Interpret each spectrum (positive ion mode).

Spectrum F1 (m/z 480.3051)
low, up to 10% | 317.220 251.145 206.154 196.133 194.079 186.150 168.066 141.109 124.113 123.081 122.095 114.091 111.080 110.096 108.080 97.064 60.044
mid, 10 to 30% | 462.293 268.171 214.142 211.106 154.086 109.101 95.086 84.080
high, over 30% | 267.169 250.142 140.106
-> Precursor loses H2O to 462.293. Low-mass fragments fit 109.101 C8H13+, 95.086 C7H11+, 84.080 C5H10N+, 60.044 C2H6NO+. Ranked ion formulas (unconfirmed): C25H42N3O6+ (score 0.46, explains 92%). Observed at 8.8 min.

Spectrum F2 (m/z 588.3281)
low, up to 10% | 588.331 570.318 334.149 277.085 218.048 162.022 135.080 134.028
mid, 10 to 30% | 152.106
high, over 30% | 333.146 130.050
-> Ranked ion formulas (unconfirmed): C29H51NO9P+ (score 0.58, explains 100%). The first would be C29H50NO9P as [M+H]+. Under C29H51NO9P+: peaks explained: 570.318 C29H49NO8P+, 333.146 C15H26O6P+, 152.106 C9H14NO+, 130.050 C5H8NO3+. Observed at 8.8 min.

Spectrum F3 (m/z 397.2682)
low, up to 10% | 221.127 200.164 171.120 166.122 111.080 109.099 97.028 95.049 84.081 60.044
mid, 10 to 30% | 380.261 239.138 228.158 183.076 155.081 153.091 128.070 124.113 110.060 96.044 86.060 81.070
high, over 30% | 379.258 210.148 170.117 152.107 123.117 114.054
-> Ion C21H37N2O5+, likely [M+H]+ of C21H36N2O5; structure open. Class: Carboxylic acids and derivatives. Observed at 8.8 min.
Peak assignments: m/z 379.258 C21H35N2O4+ loss of H2O | m/z 239.138 C12H19N2O3+ | m/z 228.158 C12H22NO3+ | m/z 221.127 C12H17N2O2+ | m/z 210.148 C12H20NO2+ | m/z 200.164 C11H22NO2+ | m/z 183.076 C8H11N2O3+ | m/z 170.117 C9H16NO2+ | m/z 166.122 C10H16NO+ | m/z 155.081 C7H11N2O2+ | m/z 153.091 C9H13O2+ | m/z 152.107 C9H14NO+ | m/z 128.070 C6H10NO2+ | m/z 124.113 C8H14N+ | m/z 123.117 C9H15+ | m/z 114.054 C5H8NO2+ | m/z 111.080 C7H11O+ | m/z 110.060 C6H8NO+ | m/z 109.099 C8H13+ | m/z 97.028 C5H5O2+ | m/z 96.044 C5H6NO+ | m/z 95.049 C6H7O+ | m/z 86.060 C4H8NO+ | m/z 84.081 C5H10N+ | m/z 81.070 C6H9+ | m/z 60.044 C2H6NO+

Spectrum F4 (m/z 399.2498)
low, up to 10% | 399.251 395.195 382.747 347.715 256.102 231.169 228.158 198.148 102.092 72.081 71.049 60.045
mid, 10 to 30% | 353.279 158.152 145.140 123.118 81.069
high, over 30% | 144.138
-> Low-mass fragments fit 123.118 C9H15+, 60.045 C2H6NO+. Observed at 8.9 min.

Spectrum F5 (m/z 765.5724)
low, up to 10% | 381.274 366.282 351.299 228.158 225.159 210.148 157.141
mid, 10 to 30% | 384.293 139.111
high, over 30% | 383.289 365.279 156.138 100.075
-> Ion formula probably C42H77N4O8+. Another ion of the same compound would help confirm this. Observed at 9.0 min.
Peak assignments: m/z 228.158 C12H22NO3+ | m/z 225.159 C12H21N2O2+ | m/z 210.148 C12H20NO2+ | m/z 156.138 C9H18NO+ | m/z 139.111 C9H15O+ | m/z 100.075 C5H10NO+

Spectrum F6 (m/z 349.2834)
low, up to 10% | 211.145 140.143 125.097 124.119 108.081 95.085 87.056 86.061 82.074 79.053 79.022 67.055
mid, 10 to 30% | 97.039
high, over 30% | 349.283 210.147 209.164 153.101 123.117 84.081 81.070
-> Ranked ion formulas (unconfirmed): C21H37N2O2+ (score 0.69, explains 90%). Under C21H37N2O2+: fragments: 211.145 C11H19N2O2+, 210.147 C12H20NO2+, 209.164 C12H21N2O+, 153.101 C8H13N2O+, 140.143 C9H18N+, 125.097 C8H13O+, 123.117 C9H15+, 108.081 C7H10N+, 97.039 C4H5N2O+, 95.085 C7H11+, 87.056 C3H7N2O+, 86.061 C4H8NO+, 84.081 C5H10N+, 81.070 C6H9+, 79.053 C6H7+, 67.055 C5H7+. Observed at 8.8 min.

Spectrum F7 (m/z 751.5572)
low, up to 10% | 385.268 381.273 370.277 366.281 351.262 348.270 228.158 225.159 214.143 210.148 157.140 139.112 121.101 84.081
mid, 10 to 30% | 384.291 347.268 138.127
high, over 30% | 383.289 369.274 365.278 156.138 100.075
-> Low-mass fragments fit 121.101 C9H13+, 84.081 C5H10N+. Observed at 8.7 min.

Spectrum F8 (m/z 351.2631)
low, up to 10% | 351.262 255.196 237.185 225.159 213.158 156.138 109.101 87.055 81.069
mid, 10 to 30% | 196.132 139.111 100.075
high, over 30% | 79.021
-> Composition C20H35N2O3+; not identified further. Another ion of the same compound would help confirm this. Some main peaks are unassigned, so the spectrum may be mixed. Observed at 8.7 min.

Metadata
Species: Streptomyces coelicolor
Acquired on: ESI-qQTOF Impact II
Preparation in this study: Ethyl acetate extraction of 100 ml cultures, resuspended in DMSO; UPLC BEH C18 with water/acetonitrile gradient, Bruker Impact II qTOF, positive mode, data-dependent MS/MS.
Sample: extract: ethyl acetate crude extract; genotype: heterologous expression of epn/tmc cluster; medium: A1 medium; method: positive mode LC-MS/MS; strain: M1146-epn/tmc
Dataset: Streptomyces sp. BRA-346 HeterologousExpression
Keywords: Marine Bacteria, Heterologous Expression, Epoxyketone peptides, Proteasome inhibitors, Metabolomics, NP3_MS_Workflow
Repository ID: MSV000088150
